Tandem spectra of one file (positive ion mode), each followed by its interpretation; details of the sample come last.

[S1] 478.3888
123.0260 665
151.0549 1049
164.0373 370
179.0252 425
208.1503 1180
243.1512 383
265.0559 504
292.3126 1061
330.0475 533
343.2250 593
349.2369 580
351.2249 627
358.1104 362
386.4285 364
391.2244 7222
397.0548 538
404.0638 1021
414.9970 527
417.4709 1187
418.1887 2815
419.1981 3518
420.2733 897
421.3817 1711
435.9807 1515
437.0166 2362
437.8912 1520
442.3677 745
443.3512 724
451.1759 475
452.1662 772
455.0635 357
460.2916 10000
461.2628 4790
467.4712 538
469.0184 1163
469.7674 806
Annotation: Best ion formula, uncertain: C29H52NO4+. This scan alone may not settle the call. Much of the strong signal is not assigned to this ion. Eluted at 687 s.

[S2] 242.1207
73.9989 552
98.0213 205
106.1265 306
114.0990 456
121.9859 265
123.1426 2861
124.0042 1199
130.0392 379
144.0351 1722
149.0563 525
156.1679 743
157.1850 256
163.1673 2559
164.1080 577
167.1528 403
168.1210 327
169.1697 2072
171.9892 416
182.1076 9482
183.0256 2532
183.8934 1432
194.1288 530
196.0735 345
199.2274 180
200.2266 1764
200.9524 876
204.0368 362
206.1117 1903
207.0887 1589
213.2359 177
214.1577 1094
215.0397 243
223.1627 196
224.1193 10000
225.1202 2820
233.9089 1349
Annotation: Best ion formula, uncertain: C12H20NO2S+. This scan alone may not settle the call. Much of the strong signal is not assigned to this ion. Eluted at 688 s.

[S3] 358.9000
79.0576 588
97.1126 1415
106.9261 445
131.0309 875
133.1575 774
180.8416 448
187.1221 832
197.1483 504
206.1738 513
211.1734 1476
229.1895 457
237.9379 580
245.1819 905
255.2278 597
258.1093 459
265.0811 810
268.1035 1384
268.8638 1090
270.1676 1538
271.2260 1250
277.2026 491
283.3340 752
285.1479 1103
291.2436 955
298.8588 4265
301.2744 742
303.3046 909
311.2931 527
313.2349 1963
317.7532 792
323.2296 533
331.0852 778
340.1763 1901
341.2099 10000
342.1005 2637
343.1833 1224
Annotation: Reads as inorganic or metal-containing ion. This scan alone may not settle the call. Confidence 0.78. Eluted at 692 s.

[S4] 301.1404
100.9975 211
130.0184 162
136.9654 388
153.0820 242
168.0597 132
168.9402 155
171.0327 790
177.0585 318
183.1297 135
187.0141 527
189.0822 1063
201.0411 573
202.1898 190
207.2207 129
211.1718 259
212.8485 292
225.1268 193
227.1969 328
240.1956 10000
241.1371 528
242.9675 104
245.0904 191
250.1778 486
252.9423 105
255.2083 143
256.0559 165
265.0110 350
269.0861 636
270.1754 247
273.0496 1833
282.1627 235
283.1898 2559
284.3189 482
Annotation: Best ion formula, uncertain: C16H22NaO4+. This scan alone may not settle the call. Much of the strong signal is not assigned to this ion. Eluted at 693 s.

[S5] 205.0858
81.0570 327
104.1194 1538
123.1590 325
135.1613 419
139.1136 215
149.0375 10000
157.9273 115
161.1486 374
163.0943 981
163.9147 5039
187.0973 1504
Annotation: Best ion formula, uncertain: C12H13O3+. Eluted at 694 s.

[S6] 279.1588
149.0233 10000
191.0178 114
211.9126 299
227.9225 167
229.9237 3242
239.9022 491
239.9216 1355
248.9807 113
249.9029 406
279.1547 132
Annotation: [M+H]+ of C16H22O4; a weak lead is Dibutyl phthalate, CCCCOC(=O)c1ccccc1C(=O)OCCCC or something close to it. Confidence 0.70. Eluted at 700 s.
Structure candidates for C16H22O4 [M+H]+, most likely first: Dibutyl phthalate, CCCCOC(=O)c1ccccc1C(=O)OCCCC, p=70%; other, p=30%
Annotated peaks: 149.0233 C8H5O3+

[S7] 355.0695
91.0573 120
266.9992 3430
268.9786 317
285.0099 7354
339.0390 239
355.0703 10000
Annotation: Reads as siloxane background ion. Confidence 0.95. Eluted at 700 s.

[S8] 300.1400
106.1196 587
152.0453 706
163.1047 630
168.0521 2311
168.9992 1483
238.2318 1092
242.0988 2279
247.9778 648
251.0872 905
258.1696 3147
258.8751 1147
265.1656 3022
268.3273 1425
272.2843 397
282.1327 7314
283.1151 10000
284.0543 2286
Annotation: Best ion formula, uncertain: C10H18N7O4+. Confidence 0.71. Eluted at 704 s.
Structure candidates for C10H14N6O4 [M+NH4]+, most likely first: 2,6-Diaminopurine riboside, Nc1nc(N)c2ncn(C3OC(CO)C(O)C3O)c2n1, p=17%; other, p=83%
Annotated peaks: 152.0453 C6H6N3O2+; 168.0521 C5H6N5O2+; 168.9992 C4HN4O4+; 242.0988 C7H12N7O3+ loss of C3H6O; 251.0872 C9H11N6O3+ loss of CH7NO; 282.1327 C10H16N7O3+ loss of H2O; 283.1151 C10H15N6O4+ loss of NH3

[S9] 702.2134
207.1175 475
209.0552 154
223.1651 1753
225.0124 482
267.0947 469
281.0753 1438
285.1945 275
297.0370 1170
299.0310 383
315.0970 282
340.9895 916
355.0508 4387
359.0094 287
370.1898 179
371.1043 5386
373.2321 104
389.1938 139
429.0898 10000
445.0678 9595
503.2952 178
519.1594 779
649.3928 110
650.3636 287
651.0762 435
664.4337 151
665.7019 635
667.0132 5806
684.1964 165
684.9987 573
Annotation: Reads as siloxane background ion. This scan alone may not settle the call. Confidence 0.93. Eluted at 706 s.

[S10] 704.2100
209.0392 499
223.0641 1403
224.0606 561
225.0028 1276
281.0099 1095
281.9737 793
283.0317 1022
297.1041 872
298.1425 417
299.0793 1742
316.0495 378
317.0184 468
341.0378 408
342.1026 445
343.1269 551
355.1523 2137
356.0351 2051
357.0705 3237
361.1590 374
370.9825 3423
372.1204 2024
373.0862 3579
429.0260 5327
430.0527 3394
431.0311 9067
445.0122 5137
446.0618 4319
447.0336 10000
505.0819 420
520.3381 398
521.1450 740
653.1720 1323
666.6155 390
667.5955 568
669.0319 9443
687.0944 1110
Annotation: Reads as siloxane background ion. This scan alone may not settle the call. Confidence 0.92. Eluted at 706 s.

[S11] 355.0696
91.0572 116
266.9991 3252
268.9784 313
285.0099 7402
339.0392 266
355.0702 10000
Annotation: Reads as siloxane background ion. Confidence 0.95. Eluted at 710 s.

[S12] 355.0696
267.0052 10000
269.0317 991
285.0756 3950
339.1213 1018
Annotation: Reads as siloxane background ion. This scan alone may not settle the call. Confidence 0.93. Eluted at 710 s.

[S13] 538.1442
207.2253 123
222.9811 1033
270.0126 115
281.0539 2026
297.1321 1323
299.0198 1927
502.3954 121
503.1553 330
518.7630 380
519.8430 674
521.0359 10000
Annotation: Reads as siloxane background ion. This scan alone may not settle the call. Confidence 0.93. Eluted at 713 s.

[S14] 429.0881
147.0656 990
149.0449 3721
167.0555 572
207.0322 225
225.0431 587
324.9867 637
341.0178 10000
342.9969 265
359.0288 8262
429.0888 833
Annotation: Reads as siloxane background ion. Confidence 0.95. Eluted at 717 s.

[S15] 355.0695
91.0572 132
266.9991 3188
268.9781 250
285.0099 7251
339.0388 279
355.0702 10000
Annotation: Reads as siloxane background ion. Confidence 0.95. Eluted at 718 s.

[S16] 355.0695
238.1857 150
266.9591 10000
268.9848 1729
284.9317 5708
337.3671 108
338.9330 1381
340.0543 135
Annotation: Reads as siloxane background ion. This scan alone may not settle the call. Confidence 0.93. Eluted at 719 s.

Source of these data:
Acquired on: LTQ Velos ETD
Method: LC-MS/MS lipidomics, positive mode
Run type: blank
Project: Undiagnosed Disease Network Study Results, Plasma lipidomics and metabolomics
